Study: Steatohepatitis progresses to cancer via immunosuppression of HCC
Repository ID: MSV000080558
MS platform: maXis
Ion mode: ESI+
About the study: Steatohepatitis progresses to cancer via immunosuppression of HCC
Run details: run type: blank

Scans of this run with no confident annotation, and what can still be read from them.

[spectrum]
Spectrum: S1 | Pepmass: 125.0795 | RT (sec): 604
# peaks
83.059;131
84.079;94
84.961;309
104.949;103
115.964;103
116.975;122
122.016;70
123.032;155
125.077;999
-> Reads as inorganic or metal-containing ion. This scan alone may not settle the call. (p = 0.66)

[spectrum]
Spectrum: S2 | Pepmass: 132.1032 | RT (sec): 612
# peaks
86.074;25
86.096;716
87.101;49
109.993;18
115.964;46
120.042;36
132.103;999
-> Tentatively Leucine, CC(C)CC(N)C(=O)O or a related isomer (C6H13NO2, [M+H]+). (p = 0.63).
Peak formulas, by exact mass: 132.103: C6H14NO2+ (precursor); 86.096: C5H12N+
Structure candidates for C6H13NO2 [M+H]+, most likely first: Leucine, CC(C)CC(N)C(=O)O 63%; Isoleucine, CCC(C)C(N)C(=O)O 6%; other 31%

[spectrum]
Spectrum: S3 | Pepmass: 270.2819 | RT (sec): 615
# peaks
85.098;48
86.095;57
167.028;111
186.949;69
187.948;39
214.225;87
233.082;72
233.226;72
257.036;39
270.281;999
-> Tentative composition C17H36NO+. This scan alone may not settle the call.

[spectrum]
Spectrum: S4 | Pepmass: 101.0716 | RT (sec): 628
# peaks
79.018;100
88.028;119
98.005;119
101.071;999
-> Tentative composition C4H9N2O+. This scan alone may not settle the call.

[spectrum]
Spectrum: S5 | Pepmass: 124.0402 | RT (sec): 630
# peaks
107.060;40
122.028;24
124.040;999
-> The ion is C6H6NO2+. This scan alone may not settle the call.

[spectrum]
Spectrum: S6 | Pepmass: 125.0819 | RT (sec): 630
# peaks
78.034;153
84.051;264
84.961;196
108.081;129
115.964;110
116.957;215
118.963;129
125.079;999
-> Tentative composition C5H9N4+. This scan alone may not settle the call.

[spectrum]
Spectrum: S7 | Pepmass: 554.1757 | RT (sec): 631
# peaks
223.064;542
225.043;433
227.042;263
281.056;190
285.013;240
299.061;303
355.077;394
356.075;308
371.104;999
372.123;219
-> Tentatively Aseripide, CC(C(=O)O)c1cccc(NC(=O)NCC(=O)N2C(C(=O)OC(C)(C)C)CSC2c2ccccc2F)c1 or a related isomer (C26H30FN3O6S, [M+Na]+). This scan alone may not settle the call. (p = 0.69).
Structure candidates for C26H30FN3O6S [M+Na]+, most likely first: Aseripide, CC(C(=O)O)c1cccc(NC(=O)NCC(=O)N2C(C(=O)OC(C)(C)C)CSC2c2ccccc2F)c1 69%; other 31%

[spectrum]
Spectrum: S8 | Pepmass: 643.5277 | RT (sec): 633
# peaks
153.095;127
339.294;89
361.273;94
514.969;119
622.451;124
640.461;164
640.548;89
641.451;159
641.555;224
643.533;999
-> Tentative composition C39H72NaO5+. This scan alone may not settle the call.

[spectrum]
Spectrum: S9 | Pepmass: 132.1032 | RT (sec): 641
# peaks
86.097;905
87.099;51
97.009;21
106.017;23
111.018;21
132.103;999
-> Losses from the precursor: CH2O2 to 86.097. Low-mass fragments fit 86.097 C5H12N+. Ranked ion formulas (unconfirmed): C6H14NO2+ (45% of fragment height). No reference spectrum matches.

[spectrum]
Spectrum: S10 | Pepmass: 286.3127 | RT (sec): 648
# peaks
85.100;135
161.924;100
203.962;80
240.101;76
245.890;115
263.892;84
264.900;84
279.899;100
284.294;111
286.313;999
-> Tentative composition C18H40NO+. This scan alone may not settle the call.

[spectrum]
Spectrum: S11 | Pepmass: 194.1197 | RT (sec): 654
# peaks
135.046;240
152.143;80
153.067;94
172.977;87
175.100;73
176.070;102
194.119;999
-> The ion is C11H16NO2+. This scan alone may not settle the call.

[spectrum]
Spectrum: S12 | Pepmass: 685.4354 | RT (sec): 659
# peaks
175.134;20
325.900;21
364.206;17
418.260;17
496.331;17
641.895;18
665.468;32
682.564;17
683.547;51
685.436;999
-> The ion is C42H63NaO4P+. Another ion of the same compound would help confirm this.

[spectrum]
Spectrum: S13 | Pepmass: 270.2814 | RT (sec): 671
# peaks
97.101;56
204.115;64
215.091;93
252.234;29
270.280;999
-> Tentative composition C17H36NO+. This scan alone may not settle the call.

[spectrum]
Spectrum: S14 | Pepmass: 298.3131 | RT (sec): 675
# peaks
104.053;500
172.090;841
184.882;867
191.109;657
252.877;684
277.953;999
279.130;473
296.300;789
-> Tentative composition C19H40NO+. This scan alone may not settle the call.

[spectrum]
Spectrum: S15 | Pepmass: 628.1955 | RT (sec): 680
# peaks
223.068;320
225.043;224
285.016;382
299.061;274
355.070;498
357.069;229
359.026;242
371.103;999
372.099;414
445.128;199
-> Reads as siloxane background ion. (p = 0.95)

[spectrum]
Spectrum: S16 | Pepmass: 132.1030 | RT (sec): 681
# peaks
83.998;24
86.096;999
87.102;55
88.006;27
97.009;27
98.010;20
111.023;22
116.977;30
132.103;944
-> Low-mass fragments fit 86.096 C5H12N+. Ranked ion formulas (unconfirmed): C6H14NO2+ (41% of fragment height). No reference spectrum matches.

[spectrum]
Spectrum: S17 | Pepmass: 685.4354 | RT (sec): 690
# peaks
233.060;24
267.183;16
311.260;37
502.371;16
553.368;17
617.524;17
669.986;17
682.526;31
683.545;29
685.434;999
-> The ion is C42H63NaO4P+. Another ion of the same compound would help confirm this.

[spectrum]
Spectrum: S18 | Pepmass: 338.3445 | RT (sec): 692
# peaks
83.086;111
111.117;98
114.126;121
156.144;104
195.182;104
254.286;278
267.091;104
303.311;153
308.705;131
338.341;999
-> The ion is C22H44NO+. This scan alone may not settle the call.

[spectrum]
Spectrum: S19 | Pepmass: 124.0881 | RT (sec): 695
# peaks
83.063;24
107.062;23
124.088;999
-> The ion is C6H10N3+. This scan alone may not settle the call.

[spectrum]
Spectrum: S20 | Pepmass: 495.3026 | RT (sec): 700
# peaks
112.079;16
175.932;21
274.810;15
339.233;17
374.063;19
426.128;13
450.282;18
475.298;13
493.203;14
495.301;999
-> The ion is C29H45NaO3P+. Another ion of the same compound would help confirm this.

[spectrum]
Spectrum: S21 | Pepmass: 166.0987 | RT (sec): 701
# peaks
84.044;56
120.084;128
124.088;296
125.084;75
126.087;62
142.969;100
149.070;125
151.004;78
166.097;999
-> Tentative composition C8H12N3O+. This scan alone may not settle the call.

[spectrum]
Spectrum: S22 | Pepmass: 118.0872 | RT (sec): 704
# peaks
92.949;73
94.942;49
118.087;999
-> The ion is C5H12NO2+. This scan alone may not settle the call.

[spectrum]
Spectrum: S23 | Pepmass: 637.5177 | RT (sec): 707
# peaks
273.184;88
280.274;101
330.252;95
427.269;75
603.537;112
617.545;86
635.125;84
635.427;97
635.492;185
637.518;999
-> No confident formula. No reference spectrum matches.

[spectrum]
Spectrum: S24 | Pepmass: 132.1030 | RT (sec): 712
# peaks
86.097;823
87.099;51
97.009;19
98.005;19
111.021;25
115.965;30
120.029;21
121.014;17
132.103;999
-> Tentatively Leucine, CC(C)CC(N)C(=O)O or a related isomer (C6H13NO2, [M+H]+). This scan alone may not settle the call. (p = 0.56).
Peak formulas, by exact mass: 132.103: C6H14NO2+ (precursor); 86.097: C5H12N+
Structure candidates for C6H13NO2 [M+H]+, most likely first: Leucine, CC(C)CC(N)C(=O)O 56%; Isoleucine, CCC(C)C(N)C(=O)O 8%; other 36%

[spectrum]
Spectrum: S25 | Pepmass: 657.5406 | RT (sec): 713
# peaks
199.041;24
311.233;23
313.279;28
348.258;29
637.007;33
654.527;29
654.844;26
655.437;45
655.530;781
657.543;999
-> Tentative composition C40H74NaO5+. This scan alone may not settle the call.

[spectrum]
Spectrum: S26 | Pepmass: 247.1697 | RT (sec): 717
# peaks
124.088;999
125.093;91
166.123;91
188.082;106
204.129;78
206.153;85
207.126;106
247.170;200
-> Tentative composition C16H23O2+. (p = 0.68)

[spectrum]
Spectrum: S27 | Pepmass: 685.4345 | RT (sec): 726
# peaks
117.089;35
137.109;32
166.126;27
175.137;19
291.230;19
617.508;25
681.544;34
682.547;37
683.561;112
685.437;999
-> Tentative composition C42H63NaO4P+. Another ion of the same compound would help confirm this.

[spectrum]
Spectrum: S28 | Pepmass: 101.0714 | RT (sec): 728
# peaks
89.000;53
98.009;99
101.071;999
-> Tentative composition C4H9N2O+. This scan alone may not settle the call.

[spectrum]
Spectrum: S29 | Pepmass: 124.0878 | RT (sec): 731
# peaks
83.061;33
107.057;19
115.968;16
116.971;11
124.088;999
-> The ion is C6H10N3+. This scan alone may not settle the call.

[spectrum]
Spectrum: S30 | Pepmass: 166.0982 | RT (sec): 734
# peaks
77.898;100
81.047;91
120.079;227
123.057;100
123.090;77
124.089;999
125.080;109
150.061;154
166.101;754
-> Ranked ion formulas (unconfirmed): C8H12N3O+ (61% of fragment height). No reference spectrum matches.

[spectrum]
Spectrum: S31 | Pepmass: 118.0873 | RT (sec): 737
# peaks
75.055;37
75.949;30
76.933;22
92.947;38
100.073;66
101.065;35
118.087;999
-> The ion is C5H12NO2+. This scan alone may not settle the call.

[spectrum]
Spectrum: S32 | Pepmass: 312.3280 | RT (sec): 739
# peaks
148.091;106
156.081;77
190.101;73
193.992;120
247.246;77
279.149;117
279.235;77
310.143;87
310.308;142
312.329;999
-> Tentative composition C20H42NO+. This scan alone may not settle the call.

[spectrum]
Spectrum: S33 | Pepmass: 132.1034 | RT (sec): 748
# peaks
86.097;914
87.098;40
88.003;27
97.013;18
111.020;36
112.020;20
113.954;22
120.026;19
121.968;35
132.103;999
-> Tentatively Leucine, CC(C)CC(N)C(=O)O or a related isomer (C6H13NO2, [M+H]+). Likely class: Carboxylic acids and derivatives. This scan alone may not settle the call. (p = 0.56).
Peak formulas, by exact mass: 132.103: C6H14NO2+ (precursor); 86.097: C5H12N+
Structure candidates for C6H13NO2 [M+H]+, most likely first: Leucine, CC(C)CC(N)C(=O)O 56%; Isoleucine, CCC(C)C(N)C(=O)O 8%; other 36%

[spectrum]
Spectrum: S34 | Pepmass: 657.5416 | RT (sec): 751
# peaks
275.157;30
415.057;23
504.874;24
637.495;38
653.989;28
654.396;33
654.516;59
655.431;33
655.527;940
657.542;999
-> Tentative composition C40H74NaO5+. This scan alone may not settle the call.
